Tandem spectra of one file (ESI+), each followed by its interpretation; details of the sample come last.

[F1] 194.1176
58.066; 17 <C3H8N+ (loss of C8H8O2)> | 58.961; 1 | 89.060; 1 | 95.049; 1 | 107.049; 3 <C7H7O+ (loss of C4H9NO)> | 135.044; 54 <C8H7O2+ (loss of C3H9N)> | 136.048; 2 | 148.977; 1 | 167.070; 1 | 194.118; 100 <C11H16NO2+ precursor>
Interpretation: Tentatively (4-carboxyphenyl)methyl-trimethylazanium, C[N+](C)(C)Cc1ccc(C(=O)O)cc1 (C11H16NO2, [M]+). Confidence 0.57. Retention time: 11.1 min.
Structure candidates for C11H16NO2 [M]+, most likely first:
  (4-carboxyphenyl)methyl-trimethylazanium, C[N+](C)(C)Cc1ccc(C(=O)O)cc1 (0.57)
  (3-carboxyphenyl)methyl-trimethylazanium, C[N+](C)(C)Cc1cccc(C(=O)O)c1 (0.06)
  something else (0.37)

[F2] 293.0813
84.960; 5 | 115.964; 10 | 136.042; 4 | 147.135; 5 | 277.050; 6 <C17H9O4+ (loss of CH4)> | 278.057; 35 <C17H10O4+•> | 293.081; 100 <C18H13O4+ precursor>
Interpretation: [M+H]+ of C18H12O4; a weak lead is karanjin, COc1c(-c2ccccc2)oc2c(ccc3occc32)c1=O or something close to it. Class: Flavonoids. Confidence 0.63. Retention time: 10.6 min.
Structure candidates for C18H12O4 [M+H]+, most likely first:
  karanjin, COc1c(-c2ccccc2)oc2c(ccc3occc32)c1=O (0.25)
  7-methoxy-8-phenylfuro[3,2-h]chromen-6-one, COc1c(-c2ccccc2)oc2c(ccc3ccoc32)c1=O (0.12)
  Ponganone XI, COc1c(-c2ccccc2)oc2cc3occc3cc2c1=O (0.07)
  something else (0.56)

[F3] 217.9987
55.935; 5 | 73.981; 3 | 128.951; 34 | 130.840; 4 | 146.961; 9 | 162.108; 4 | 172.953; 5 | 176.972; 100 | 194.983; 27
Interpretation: Reads as inorganic or metal-containing ion. Confidence 0.80. Retention time: 10.8 min.

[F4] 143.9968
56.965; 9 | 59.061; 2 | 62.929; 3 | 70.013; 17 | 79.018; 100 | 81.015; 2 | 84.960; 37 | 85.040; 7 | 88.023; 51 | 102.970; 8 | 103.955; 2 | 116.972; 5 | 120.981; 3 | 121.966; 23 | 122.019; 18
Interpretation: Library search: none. No confident formula. Low-mass fragments fit 79.018 C5H3O+. Retention time: 10.8 min.

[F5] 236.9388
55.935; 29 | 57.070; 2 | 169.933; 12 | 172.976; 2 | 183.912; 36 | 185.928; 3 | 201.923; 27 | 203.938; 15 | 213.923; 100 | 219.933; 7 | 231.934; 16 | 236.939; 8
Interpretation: Reads as inorganic or metal-containing ion. Confidence 0.80. Retention time: 11.1 min.

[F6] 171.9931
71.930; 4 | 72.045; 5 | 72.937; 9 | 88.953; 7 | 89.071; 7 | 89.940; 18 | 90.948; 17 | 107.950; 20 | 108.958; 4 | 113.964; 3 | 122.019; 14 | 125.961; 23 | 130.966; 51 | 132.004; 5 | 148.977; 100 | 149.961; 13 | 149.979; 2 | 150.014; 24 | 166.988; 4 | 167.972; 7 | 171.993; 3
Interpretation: Reads as inorganic or metal-containing ion. Confidence 0.80. Retention time: 10.9 min.

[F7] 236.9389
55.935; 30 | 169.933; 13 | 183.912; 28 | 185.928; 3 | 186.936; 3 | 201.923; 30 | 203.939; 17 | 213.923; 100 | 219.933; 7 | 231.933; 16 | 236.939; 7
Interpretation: Reads as inorganic or metal-containing ion. Confidence 0.80. Retention time: 10.7 min.

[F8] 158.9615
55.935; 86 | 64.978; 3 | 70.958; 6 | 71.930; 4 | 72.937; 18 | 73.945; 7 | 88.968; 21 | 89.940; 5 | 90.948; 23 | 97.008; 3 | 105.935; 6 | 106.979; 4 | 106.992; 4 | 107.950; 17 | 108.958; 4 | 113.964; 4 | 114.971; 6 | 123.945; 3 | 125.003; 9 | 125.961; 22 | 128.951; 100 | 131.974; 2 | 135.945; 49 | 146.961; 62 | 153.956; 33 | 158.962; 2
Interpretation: Reads as inorganic or metal-containing ion. Confidence 0.80. Retention time: 10.7 min.

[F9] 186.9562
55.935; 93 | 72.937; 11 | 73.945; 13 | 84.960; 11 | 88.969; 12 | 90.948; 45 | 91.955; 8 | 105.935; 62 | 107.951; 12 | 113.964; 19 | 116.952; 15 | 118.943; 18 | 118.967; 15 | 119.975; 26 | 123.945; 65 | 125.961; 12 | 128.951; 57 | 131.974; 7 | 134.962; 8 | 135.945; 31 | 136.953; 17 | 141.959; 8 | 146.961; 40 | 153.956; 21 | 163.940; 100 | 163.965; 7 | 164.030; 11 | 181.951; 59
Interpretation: Reads as inorganic or metal-containing ion. Confidence 0.80. Retention time: 10.8 min.

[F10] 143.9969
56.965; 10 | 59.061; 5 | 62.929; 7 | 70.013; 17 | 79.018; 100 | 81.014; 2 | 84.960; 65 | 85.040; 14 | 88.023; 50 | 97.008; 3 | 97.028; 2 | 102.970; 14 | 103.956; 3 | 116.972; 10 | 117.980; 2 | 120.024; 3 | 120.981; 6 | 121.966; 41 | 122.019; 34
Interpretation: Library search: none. No confident formula. Low-mass fragments fit 79.018 C5H3O+. Retention time: 10.7 min.

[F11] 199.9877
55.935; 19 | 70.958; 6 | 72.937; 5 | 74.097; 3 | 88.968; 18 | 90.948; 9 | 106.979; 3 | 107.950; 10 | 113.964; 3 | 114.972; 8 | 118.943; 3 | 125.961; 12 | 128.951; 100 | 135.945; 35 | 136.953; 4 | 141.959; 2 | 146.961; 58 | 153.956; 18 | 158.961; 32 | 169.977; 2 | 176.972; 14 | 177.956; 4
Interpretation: Reads as inorganic or metal-containing ion. Confidence 0.80. Retention time: 10.9 min.

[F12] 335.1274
105.033; 2 <C7H5O+> | 302.095; 1 | 305.080; 14 <C19H13O4+ (loss of C2H6)> | 306.083; 1 | 317.117; 2 <C21H17O3+ (loss of H2O)> | 320.102; 1 | 335.128; 100 <C21H19O4+ precursor>
Interpretation: Likely Isopongaflavone, COc1cc2c(c3oc(-c4ccccc4)cc(=O)c13)C=CC(C)(C)O2 or a close isomer (C21H18O4, [M+H]+). Confidence 0.72. Retention time: 10.9 min.

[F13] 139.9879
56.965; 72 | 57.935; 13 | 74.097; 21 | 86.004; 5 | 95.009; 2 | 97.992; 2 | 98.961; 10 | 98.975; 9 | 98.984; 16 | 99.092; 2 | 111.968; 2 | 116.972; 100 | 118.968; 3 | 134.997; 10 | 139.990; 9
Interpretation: Reads as inorganic or metal-containing ion. Confidence 0.80. Retention time: 10.9 min.

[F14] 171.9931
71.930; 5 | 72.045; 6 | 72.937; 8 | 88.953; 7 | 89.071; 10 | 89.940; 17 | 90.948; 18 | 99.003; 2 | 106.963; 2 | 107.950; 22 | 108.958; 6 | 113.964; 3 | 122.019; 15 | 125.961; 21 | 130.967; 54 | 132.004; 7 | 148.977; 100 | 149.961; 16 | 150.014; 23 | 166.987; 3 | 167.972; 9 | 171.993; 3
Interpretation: Reads as inorganic or metal-containing ion. Confidence 0.80. Retention time: 10.7 min.

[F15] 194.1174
58.066; 18 <C3H8N+ (loss of C8H8O2)> | 58.961; 2 | 107.049; 3 <C7H7O+ (loss of C4H9NO)> | 135.044; 58 <C8H7O2+ (loss of C3H9N)> | 136.047; 2 | 139.112; 1 | 148.977; 1 | 167.070; 1 | 194.118; 100 <C11H16NO2+ precursor>
Interpretation: Tentatively (4-carboxyphenyl)methyl-trimethylazanium, C[N+](C)(C)Cc1ccc(C(=O)O)cc1 (C11H16NO2, [M]+). Confidence 0.58. Retention time: 10.9 min.
Structure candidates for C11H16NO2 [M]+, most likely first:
  (4-carboxyphenyl)methyl-trimethylazanium, C[N+](C)(C)Cc1ccc(C(=O)O)cc1 (0.58)
  (3-carboxyphenyl)methyl-trimethylazanium, C[N+](C)(C)Cc1cccc(C(=O)O)c1 (0.06)
  something else (0.36)

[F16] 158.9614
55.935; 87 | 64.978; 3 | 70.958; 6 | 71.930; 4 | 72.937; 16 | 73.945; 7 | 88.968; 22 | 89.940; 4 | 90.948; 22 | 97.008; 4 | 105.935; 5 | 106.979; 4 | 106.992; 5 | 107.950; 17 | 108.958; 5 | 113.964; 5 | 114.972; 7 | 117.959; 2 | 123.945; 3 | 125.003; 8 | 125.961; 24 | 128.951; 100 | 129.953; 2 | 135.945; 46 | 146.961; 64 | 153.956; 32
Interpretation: Reads as inorganic or metal-containing ion. Confidence 0.80. Retention time: 10.9 min.

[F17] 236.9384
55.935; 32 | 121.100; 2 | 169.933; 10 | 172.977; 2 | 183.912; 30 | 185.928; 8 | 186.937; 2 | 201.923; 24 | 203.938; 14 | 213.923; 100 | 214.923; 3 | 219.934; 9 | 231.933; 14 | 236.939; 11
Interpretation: Reads as inorganic or metal-containing ion. Confidence 0.80. Retention time: 10.9 min.

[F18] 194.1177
58.066; 18 <C3H8N+ (loss of C8H8O2)> | 58.961; 2 | 107.049; 3 <C7H7O+ (loss of C4H9NO)> | 135.044; 57 <C8H7O2+ (loss of C3H9N)> | 136.047; 2 | 139.112; 1 | 148.977; 1 | 167.071; 1 | 194.118; 100 <C11H16NO2+ precursor>
Interpretation: Tentatively (4-carboxyphenyl)methyl-trimethylazanium, C[N+](C)(C)Cc1ccc(C(=O)O)cc1 (C11H16NO2, [M]+). Confidence 0.58. Retention time: 10.7 min.
Structure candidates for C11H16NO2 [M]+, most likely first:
  (4-carboxyphenyl)methyl-trimethylazanium, C[N+](C)(C)Cc1ccc(C(=O)O)cc1 (0.58)
  (3-carboxyphenyl)methyl-trimethylazanium, C[N+](C)(C)Cc1cccc(C(=O)O)c1 (0.06)
  something else (0.36)

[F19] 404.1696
55.055; 3 | 82.909; 3 | 83.049; 100 <C5H7O+> | 139.076; 4 <C8H11O2+> | 151.076; 14 <C9H11O2+> | 167.071; 6 <C9H11O3+> | 169.086; 4 <C9H13O3+> | 181.086; 19 <C10H13O3+> | 195.101; 14 <C11H15O3+> | 197.081; 4 | 202.099; 7 | 209.119; 4 | 217.123; 25 <C14H17O2+ (loss of C7H9NO5)> | 226.074; 4 | 227.071; 24 <C14H11O3+ (loss of C7H15NO4)> | 245.082; 7 <C14H13O4+ (loss of C7H13NO3)> | 327.122; 25 <C19H19O5+ (loss of C2H7NO2)>
Interpretation: C21H26NO7+; most likely C21H22O7 as [M+NH4]+. No structure assigned. Confidence 0.94. Retention time: 11.0 min.
Structure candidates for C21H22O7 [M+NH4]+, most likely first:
  CC=C(C)C(=O)OC1C(OC(C)=O)c2c(ccc3ccc(=O)oc23)OC1(C)C (0.30)
  Samidin, CC(=O)OC1c2c(ccc3ccc(=O)oc23)OC(C)(C)C1OC(=O)C=C(C)C (0.25)
  something else (0.45)

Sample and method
Acquired on: Q-Exactive plus
Dose: concentration level 2
Material: NIH standard mixture
Method: MS1 resolution 17K, TOP8
Run type: standard
Title: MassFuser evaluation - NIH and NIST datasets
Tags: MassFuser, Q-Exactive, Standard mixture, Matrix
